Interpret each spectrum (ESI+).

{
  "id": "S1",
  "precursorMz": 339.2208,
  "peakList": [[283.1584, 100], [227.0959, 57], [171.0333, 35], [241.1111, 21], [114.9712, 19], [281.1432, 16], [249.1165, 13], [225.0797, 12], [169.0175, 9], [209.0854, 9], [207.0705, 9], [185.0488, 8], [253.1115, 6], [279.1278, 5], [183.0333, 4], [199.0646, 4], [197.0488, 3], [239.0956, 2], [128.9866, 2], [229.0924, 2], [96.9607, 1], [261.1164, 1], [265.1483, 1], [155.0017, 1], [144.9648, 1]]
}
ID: Likely metal adduct ion. Confidence 0.72. RT = 0.6 min

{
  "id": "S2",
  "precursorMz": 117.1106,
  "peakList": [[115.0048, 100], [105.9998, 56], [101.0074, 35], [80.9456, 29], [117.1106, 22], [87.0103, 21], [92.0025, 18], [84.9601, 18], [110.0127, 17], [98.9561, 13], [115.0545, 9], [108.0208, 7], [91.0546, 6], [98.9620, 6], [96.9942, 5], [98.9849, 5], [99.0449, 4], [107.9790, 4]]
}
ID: Likely inorganic or metal-containing ion. This scan alone may not settle the call. Confidence 0.76. RT = 0.6 min

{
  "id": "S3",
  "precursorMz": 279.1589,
  "peakList": [[149.0233, 100, "C8H5O3+"], [143.9648, 51], [147.0915, 25], [200.0273, 11], [115.9703, 10], [120.0810, 7], [125.9542, 6], [86.0969, 6], [142.9659, 6], [256.0898, 4], [114.9710, 1], [167.0334, 1], [172.9737, 1]]
}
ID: Ion C16H23O4+, likely [M+H]+ of C16H22O4; structure open. Confidence 0.81. RT = 0.7 min.
Candidates for C16H22O4 [M+H]+, with the chance of each: Dibutyl phthalate, CCCCOC(=O)c1ccccc1C(=O)OCCCC (9%) | Diisobutyl phthalate, CC(C)COC(=O)c1ccccc1C(=O)OCC(C)C (7%) | Octyl hydrogen phthalate, CCCCCCCCOC(=O)c1ccccc1C(=O)O (5%) | none of these (79%)

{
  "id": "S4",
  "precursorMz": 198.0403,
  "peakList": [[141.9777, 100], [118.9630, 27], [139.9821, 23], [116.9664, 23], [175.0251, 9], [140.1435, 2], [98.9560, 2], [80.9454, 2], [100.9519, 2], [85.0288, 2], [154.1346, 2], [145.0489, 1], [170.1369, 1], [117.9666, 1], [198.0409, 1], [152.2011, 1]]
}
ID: Likely inorganic or metal-containing ion. Confidence 0.80. RT = 0.8 min

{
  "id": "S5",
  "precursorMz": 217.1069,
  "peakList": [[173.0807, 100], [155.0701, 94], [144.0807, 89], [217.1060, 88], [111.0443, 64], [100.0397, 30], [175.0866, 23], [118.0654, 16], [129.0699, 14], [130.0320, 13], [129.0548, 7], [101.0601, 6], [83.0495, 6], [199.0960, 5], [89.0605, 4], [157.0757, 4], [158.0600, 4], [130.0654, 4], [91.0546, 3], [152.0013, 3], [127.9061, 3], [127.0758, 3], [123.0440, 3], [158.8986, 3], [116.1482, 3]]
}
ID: By mass alone: 144.0807 C10H10N+, 129.0548 C6H9O3+, 118.0654 C8H8N+, 111.0443 C6H7O2+, 101.0601 C5H9O2+, 83.0495 C5H7O+. Formula: undetermined. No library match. RT = 0.8 min

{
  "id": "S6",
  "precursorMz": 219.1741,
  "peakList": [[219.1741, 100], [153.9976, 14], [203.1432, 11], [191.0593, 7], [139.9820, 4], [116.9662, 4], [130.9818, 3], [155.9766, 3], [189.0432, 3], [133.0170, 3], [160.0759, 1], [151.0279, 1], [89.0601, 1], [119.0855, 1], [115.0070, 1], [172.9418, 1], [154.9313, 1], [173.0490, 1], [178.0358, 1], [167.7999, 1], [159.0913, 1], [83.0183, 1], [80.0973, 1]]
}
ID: By mass alone: 119.0855 C9H11+. Formula: undetermined. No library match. RT = 0.8 min

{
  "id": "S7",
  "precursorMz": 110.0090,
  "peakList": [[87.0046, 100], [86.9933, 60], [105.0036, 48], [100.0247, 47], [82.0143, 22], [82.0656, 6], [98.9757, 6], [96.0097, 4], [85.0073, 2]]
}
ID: Reads as magnesium adduct ion (MgC3H4NO2+). Confidence 0.88. RT = 0.8 min

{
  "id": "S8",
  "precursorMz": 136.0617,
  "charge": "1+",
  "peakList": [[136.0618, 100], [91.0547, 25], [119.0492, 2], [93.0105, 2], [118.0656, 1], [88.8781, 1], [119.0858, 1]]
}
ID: The ion is C5H6N5+. RT = 1.0 min

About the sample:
Organism or sample type: Streptomyces albus
Mass spectrometer: Q Exactive
Preparation in this study: Grown on ISP2 agar for 6 days; extracted with butanol or methanol; analysed on a Q Exactive.
Sample: medium: ISP2 agar; time: 6 days; strain: ATCC 21838
Title: Streptomyces albus ATCC 21838
